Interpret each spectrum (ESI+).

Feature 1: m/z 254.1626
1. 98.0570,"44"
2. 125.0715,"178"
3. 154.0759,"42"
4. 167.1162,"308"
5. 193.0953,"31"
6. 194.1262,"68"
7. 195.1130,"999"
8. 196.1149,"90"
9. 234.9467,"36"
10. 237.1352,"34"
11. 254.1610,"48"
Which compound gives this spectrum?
Tentatively Verpacamide A, NC(N)=NCCCC1NC(=O)C2CCCN2C1=O or a related isomer (C11H19N5O2, [M+H]+). Class: Carboxylic acids and derivatives. Observed at 37 s.
Structure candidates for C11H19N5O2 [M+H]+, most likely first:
  Verpacamide A, NC(N)=NCCCC1NC(=O)C2CCCN2C1=O 0.66
  none of these 0.34
Annotated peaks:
  254.1610 C11H20N5O2+ precursor
  195.1130 C10H15N2O2+ (loss of CH5N3)
  125.0715 C6H9N2O+ (loss of C5H11N3O)

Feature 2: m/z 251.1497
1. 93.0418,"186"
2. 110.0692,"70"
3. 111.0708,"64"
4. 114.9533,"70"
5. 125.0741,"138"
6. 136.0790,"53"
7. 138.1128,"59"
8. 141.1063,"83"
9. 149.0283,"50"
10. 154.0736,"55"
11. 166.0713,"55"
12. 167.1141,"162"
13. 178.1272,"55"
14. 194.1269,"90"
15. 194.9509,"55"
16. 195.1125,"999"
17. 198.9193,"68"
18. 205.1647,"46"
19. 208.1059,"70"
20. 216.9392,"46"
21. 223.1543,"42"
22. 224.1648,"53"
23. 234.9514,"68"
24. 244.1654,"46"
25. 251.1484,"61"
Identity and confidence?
Ion C12H19N4O2+, likely [M+H]+ of C12H18N4O2; structure open. Class: Carboxylic acids and derivatives. This scan alone may not settle the call. Observed at 37 s.
Structure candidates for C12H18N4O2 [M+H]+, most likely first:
  Cyclo(histidyl-leucyl), CC(C)CC1NC(=O)C(Cc2cnc[nH]2)NC1=O 0.30
  none of these 0.70
Annotated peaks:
  251.1484 C12H19N4O2+ precursor
  223.1543 C11H19N4O+ (loss of CO)
  208.1059 C10H14N3O2+ (loss of C2H5N)
  195.1125 C10H15N2O2+ (loss of C2H4N2)
  194.1269 C10H16N3O+ (loss of C2H3NO)

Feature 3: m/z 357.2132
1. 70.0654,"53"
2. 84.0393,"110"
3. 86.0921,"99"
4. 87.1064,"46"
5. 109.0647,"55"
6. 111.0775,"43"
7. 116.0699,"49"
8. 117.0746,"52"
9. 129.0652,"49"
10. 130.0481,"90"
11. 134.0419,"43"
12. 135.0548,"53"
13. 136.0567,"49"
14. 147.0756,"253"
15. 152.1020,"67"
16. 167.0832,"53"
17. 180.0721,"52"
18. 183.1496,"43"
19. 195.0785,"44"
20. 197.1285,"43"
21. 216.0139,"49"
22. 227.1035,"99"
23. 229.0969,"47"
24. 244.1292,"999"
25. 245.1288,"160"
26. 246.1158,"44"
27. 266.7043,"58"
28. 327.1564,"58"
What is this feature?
Tentative composition C16H29N4O5+. Observed at 105 s.
Structure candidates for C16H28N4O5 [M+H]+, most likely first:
  Ile-Pro-Gln, CCC(C)C(N)C(=O)N1CCCC1C(=O)NC(CCC(N)=O)C(=O)O 0.21
  Leu-Pro-Gln, CC(C)CC(N)C(=O)N1CCCC1C(=O)NC(CCC(N)=O)C(=O)O 0.08
  Ile-Gln-Pro, CCC(C)C(N)C(=O)NC(CCC(N)=O)C(=O)N1CCCC1C(=O)O 0.05
  CCC(C)C(N)C(=O)N1CCCC1C(=O)NCC(=O)NC(C)C(=O)O (in silico) 0.03
  none of these 0.63
Annotated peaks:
  245.1288 C14H17N2O2+ (loss of C2H12N2O3)
  244.1292 C10H18N3O4+ (loss of C6H11NO)
  229.0969 C13H13N2O2+ (loss of C3H16N2O3)
  227.1035 C10H15N2O4+ (loss of C6H14N2O)
  197.1285 C10H17N2O2+ (loss of C6H12N2O3)
  183.1496 C10H19N2O+ (loss of C6H10N2O4)
  167.0832 C8H11N2O2+ (loss of C8H18N2O3)
  152.1020 C4H14N3O3+
  147.0756 C5H11N2O3+
  135.0548 C7H7N2O+
  129.0652 C5H9N2O2+
  116.0699 C5H10NO2+
  109.0647 C7H9O+
  70.0654 C4H8N+

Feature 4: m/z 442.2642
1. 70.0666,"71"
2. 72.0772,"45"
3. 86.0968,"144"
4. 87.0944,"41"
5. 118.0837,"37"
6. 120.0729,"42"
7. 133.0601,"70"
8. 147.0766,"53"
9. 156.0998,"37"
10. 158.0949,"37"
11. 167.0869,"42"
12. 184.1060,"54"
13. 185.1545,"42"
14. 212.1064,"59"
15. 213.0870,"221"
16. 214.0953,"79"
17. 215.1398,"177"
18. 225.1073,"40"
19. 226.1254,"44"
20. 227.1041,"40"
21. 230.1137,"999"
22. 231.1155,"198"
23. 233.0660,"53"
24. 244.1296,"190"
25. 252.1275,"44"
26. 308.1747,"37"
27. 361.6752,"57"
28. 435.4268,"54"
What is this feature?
Tentative composition C20H36N5O6+. This scan alone may not settle the call. Observed at 107 s.
Structure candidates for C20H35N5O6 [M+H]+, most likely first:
  CCC(C)C(N)C(=O)NC(C(=O)N1CCCC1C(=O)NC(CC(N)=O)C(=O)O)C(C)C (in silico) 0.07
  CC(C)CC(N)C(=O)NC(C(=O)N1CCCC1C(=O)NC(CC(N)=O)C(=O)O)C(C)C (in silico) 0.03
  none of these 0.90
Annotated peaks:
  252.1275 C7H18N5O5+ (loss of C13H18O)
  244.1296 C10H18N3O4+ (loss of C10H18N2O2)
  233.0660 C10H9N4O3+
  230.1137 C9H16N3O4+
  215.1398 C10H19N2O3+
  213.0870 C9H13N2O4+
  212.1064 C14H14NO+
  185.1545 C11H21O2+
  167.0869 C13H11+
  147.0766 C5H11N2O3+
  133.0601 C4H9N2O3+
  86.0968 C5H12N+
  70.0666 C4H8N+

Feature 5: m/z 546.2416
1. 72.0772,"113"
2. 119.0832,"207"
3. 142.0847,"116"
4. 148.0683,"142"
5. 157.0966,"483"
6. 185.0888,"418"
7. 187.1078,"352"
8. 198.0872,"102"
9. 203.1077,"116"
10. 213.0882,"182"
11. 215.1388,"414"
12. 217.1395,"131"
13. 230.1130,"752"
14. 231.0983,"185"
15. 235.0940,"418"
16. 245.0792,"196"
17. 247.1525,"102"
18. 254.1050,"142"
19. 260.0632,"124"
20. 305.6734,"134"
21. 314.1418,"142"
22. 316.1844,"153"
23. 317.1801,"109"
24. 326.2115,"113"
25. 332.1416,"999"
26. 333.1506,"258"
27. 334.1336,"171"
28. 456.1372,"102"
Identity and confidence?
Ion C22H36N5O11+, likely [M+H]+ of C22H35N5O11; structure open. Class: Polypeptides. This scan alone may not settle the call. Observed at 107 s.
Structure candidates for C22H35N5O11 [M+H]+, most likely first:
  CC(C)C(NC(=O)C(N)CC(=O)O)C(=O)N1CCCC1C(=O)NC(CO)C(=O)NC(CCC(=O)O)C(=O)O (in silico) 0.17
  none of these 0.83
Annotated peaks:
  317.1801 C13H25N4O5+
  314.1418 C11H24NO9+
  231.0983 C9H15N2O5+
  230.1130 C9H16N3O4+
  215.1388 C10H19N2O3+
  213.0882 C9H13N2O4+
  203.1077 C13H15O2+
  198.0872 C8H12N3O3+
  187.1078 C8H15N2O3+
  157.0966 C7H13N2O2+
  119.0832 C4H11N2O2+

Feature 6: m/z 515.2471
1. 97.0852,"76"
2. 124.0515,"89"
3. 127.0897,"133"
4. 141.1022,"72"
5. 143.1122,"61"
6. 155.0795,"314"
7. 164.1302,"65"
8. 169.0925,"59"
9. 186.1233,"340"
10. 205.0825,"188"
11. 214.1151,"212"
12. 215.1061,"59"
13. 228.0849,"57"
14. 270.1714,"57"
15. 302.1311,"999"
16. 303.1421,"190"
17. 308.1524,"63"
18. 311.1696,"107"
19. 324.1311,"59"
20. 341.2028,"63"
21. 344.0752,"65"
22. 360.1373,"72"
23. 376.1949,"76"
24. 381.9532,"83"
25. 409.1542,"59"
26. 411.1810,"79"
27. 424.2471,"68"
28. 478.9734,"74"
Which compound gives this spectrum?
Ion C21H35N6O9+, likely [M+H]+ of C21H34N6O9; structure open. Class: Carboxylic acids and derivatives. This scan alone may not settle the call. Observed at 108 s.
Structure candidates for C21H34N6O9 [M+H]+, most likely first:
  CC(C)C(NC(=O)C(N)CC(N)=O)C(=O)N1CCCC1C(=O)NCC(=O)NC(CCC(=O)O)C(=O)O (in silico) 0.17
  none of these 0.83
Annotated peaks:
  360.1373 C14H22N3O8+ (loss of C7H13N3O)
  344.0752 C12H14N3O9+ (loss of C9H21N3)
  341.2028 C12H29N4O7+ (loss of C9H6N2O2)
  186.1233 C8H16N3O2+
  141.1022 C7H13N2O+
  124.0515 C5H6N3O+

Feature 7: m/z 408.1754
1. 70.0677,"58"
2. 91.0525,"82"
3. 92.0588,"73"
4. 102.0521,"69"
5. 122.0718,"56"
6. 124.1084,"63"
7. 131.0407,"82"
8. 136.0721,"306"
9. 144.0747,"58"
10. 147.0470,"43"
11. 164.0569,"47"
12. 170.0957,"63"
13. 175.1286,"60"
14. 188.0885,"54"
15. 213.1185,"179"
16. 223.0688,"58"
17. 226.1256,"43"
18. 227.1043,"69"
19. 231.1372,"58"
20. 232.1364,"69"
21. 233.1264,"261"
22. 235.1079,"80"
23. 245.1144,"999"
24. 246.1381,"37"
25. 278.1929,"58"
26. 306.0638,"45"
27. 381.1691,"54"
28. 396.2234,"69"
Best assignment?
Ion C19H26N3O7+, likely [M+H]+ of C19H25N3O7; structure open. Observed at 110 s.
Structure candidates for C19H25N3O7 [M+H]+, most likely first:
  Tyr-Pro-Glu, NC(Cc1ccc(O)cc1)C(=O)N1CCCC1C(=O)NC(CCC(=O)O)C(=O)O 0.31
  Tyr-Glu-Pro, NC(Cc1ccc(O)cc1)C(=O)NC(CCC(=O)O)C(=O)N1CCCC1C(=O)O 0.05
  COC(=O)CC(NC(=O)C1CCCN1C(=O)C(N)Cc1ccc(O)cc1)C(=O)O (in silico) 0.03
  none of these 0.61
Annotated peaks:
  381.1691 C18H25N2O7+ (loss of HCN)
  306.0638 C14H12NO7+ (loss of C5H14N2)
  235.1079 C12H15N2O3+ (loss of C7H11NO4)
  233.1264 C13H17N2O2+ (loss of C6H9NO5)
  231.1372 C15H19O2+ (loss of C4H7N3O5)
  170.0957 C12H12N+
  164.0569 C5H10NO5+
  136.0721 C3H10N3O3+
  122.0718 C6H8N3+
  91.0525 C7H7+

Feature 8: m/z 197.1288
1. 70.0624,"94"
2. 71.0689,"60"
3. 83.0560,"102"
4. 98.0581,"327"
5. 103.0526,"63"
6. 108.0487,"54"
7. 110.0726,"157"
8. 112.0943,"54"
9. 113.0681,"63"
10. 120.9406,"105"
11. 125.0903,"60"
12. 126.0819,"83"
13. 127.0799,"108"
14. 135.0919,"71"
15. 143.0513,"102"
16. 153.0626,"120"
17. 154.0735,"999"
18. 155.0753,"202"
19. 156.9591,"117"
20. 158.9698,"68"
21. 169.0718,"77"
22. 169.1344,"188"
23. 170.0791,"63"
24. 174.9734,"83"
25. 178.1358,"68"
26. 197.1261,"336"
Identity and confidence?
Tentative composition C10H17N2O2+. Observed at 116 s.
Annotated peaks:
  197.1261 C10H17N2O2+ precursor
  169.1344 C9H17N2O+ (loss of CO)
  135.0919 C8H11N2+ (loss of C2H6O2)
  103.0526 C8H7+ (loss of C2H10N2O2)
  98.0581 C5H8NO+ (loss of C5H9NO)

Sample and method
Organism or sample type: Pseudomonas aeruginosa
Acquired on: microTOF LC
Strain: PA14
Extract: ethyl acetate/methanol
Genotype: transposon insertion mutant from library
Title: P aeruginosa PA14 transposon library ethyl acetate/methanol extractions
Keywords: proteomics
